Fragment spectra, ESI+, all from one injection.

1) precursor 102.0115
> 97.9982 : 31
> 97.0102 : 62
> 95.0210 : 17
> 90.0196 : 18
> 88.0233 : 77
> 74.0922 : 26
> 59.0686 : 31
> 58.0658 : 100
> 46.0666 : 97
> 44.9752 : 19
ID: Formula: undetermined. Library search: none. tR 7.4 min.

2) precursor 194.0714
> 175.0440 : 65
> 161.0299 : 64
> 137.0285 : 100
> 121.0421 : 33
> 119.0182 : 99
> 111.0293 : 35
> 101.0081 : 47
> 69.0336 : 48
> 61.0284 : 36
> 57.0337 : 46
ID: Formula: undetermined. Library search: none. tR 0.7 min.

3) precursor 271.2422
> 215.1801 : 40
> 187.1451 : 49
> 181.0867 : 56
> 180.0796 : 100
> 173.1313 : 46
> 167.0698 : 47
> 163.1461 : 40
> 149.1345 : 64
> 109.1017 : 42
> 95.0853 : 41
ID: Mass differences fit C4H8 to 215.1801. Fragments with one fitting formula: 109.1017 C8H13+, 95.0853 C7H11+. Formula: undetermined. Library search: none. tR 10.3 min.

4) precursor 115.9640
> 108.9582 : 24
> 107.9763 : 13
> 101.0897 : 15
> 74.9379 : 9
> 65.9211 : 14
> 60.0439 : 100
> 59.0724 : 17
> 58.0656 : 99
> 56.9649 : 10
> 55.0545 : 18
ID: Formula: undetermined. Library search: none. tR 8.8 min.

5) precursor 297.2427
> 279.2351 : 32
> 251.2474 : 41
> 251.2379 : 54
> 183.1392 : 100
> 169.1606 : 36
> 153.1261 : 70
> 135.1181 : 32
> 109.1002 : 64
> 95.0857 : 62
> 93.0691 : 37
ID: The ion is C18H33O3+. tR 9.9 min.

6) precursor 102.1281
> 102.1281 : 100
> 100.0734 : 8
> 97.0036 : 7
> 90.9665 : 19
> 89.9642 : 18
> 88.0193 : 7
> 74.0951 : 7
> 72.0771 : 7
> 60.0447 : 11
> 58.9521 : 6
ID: Tentative composition C6H16N+. The call may need more than this one scan. tR 1.8 min.

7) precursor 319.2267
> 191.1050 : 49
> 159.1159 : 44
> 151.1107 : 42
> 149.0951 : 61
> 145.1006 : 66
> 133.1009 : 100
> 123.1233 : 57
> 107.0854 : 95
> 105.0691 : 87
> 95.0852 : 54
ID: The ion is C20H31O3+. tR 9.6 min.

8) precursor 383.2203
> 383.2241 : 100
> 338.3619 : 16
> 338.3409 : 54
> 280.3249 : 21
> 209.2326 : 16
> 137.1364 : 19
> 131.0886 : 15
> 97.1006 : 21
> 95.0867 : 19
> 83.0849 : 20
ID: Tentative composition C24H31O4+. A better scan would help confirm this. Much of the strong signal is not assigned to this ion. tR 10.2 min.

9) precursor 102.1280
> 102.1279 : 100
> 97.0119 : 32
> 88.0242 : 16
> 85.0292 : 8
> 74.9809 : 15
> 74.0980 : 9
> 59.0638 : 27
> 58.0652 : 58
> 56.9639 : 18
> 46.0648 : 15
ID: Tentatively Triethylamine, CCN(CC)CC (C6H15N, [M+H]+). tR 5.9 min.

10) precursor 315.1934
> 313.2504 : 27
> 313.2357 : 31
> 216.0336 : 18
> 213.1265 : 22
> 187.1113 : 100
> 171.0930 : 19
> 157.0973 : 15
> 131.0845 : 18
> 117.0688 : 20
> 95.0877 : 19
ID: Fragments with one fitting formula: 157.0973 C7H13N2O2+. Formula: undetermined. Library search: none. tR 9.5 min.

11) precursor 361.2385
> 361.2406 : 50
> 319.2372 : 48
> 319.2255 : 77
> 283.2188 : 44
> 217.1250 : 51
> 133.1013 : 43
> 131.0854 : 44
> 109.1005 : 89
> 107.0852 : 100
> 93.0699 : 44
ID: Tentative composition C22H33O4+. A better scan would help confirm this. tR 10.1 min.

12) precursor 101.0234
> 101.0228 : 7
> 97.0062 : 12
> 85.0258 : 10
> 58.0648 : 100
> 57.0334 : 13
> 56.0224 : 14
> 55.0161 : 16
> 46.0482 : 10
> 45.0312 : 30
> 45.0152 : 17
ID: Ion C4H5O3+, likely [M+H]+ of C4H4O3; structure open. Much of the strong signal is not assigned to this ion. tR 0.9 min.

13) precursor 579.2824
> 579.2849 : 46 C25H48NaO11S+ (precursor)
> 461.3131 : 8 C24H45O8+ loss of CH3NaO3S
> 354.2781 : 19
> 354.2660 : 23
> 353.2671 : 100
> 341.0472 : 10
> 333.2390 : 8 C19H34NaO3+
> 313.2775 : 8
> 249.0061 : 17 C8H9O7S+
> 230.9972 : 12
ID: Tentative composition C25H48NaO11S+. This ion alone may not settle the call. (p = 0.66). tR 10.4 min.

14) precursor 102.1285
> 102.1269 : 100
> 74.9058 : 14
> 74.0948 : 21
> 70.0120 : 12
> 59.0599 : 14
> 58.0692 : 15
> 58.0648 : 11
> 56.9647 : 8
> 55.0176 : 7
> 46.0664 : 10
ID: Mass differences fit C4H8 to 46.0664. Fragments with one fitting formula: 58.0648 C3H8N+. Formula: undetermined. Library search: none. tR 0.9 min.

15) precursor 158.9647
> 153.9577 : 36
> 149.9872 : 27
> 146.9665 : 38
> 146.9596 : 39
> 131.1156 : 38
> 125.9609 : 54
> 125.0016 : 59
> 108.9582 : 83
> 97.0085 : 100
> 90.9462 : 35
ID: Likely inorganic or metal-containing ion. A better scan would help confirm this. (p = 0.63). tR 7.5 min.

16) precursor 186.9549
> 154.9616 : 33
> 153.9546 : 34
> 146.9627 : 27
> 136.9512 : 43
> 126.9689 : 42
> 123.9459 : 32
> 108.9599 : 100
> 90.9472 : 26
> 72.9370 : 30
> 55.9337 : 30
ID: Likely inorganic or metal-containing ion. (p = 0.65). tR 2.2 min.

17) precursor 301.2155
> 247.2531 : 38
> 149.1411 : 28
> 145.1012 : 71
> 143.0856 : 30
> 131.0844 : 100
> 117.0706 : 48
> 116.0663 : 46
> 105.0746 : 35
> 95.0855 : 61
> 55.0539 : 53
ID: The ion is C20H29O2+. Much of the strong signal is not assigned to this ion. tR 9.5 min.

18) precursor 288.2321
> 288.2323 : 100 C19H30NO+ (precursor)
> 273.2042 : 9
> 272.2012 : 18 C18H26NO+ loss of CH4
> 259.1885 : 3
> 258.1863 : 5 C17H24NO+ loss of C2H6
> 245.1776 : 3 C16H23NO+•
> 244.1707 : 3 C16H22NO+ loss of C3H8
> 230.1546 : 7 C15H20NO+ loss of C4H10
> 181.0871 : 3
> 180.0799 : 5
ID: Tentative composition C19H30NO+. (p = 0.73). tR 10.8 min.

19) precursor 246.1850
> 246.1853 : 100 C16H24NO+ (precursor)
> 232.1621 : 4
> 231.1604 : 21
> 230.1544 : 61 C15H20NO+ loss of CH4
> 221.1031 : 4
> 216.1556 : 4
> 216.1392 : 11 C14H18NO+ loss of C2H6
> 174.1337 : 4
> 174.1256 : 3
> 120.0831 : 5
ID: Tentative composition C16H24NO+. The call may need more than this one scan. (p = 0.67). tR 10.1 min.

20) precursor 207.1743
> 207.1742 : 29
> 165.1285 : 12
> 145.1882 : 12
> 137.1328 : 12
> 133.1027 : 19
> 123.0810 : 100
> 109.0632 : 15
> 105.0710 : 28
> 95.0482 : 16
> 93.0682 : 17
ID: The ion is C14H23O+. tR 9.4 min.

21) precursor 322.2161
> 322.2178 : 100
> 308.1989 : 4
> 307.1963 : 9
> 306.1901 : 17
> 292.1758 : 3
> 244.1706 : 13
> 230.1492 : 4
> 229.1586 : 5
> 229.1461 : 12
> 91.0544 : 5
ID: Tentative composition C22H28NO+. tR 10.8 min.

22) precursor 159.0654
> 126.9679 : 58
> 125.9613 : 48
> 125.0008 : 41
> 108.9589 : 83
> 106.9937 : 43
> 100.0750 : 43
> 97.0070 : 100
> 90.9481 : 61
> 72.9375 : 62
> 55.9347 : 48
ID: Formula: undetermined. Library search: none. tR 1.0 min.

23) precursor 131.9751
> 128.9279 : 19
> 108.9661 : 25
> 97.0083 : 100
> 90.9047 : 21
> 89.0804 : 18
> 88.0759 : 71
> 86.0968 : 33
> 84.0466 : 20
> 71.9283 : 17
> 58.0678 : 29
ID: Formula: undetermined. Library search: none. tR 1.7 min.

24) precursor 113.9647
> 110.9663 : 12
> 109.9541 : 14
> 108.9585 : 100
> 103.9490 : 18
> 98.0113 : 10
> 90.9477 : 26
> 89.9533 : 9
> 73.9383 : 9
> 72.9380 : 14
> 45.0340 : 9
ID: Likely inorganic or metal-containing ion. (p = 0.65). tR 4.9 min.

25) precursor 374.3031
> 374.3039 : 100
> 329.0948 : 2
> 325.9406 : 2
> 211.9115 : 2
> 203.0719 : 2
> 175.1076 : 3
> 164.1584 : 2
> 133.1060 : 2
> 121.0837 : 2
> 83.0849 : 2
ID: The ion is C22H41NNaO2+. This ion alone may not settle the call. tR 10.5 min.

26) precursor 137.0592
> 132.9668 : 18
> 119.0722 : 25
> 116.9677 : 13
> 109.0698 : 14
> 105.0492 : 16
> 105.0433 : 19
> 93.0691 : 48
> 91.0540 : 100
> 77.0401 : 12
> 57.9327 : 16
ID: The ion is C8H9O2+. tR 7.1 min.

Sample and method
Source: Dictyotales
Instrument: UHPLC-ESI-MS qTof
Preparation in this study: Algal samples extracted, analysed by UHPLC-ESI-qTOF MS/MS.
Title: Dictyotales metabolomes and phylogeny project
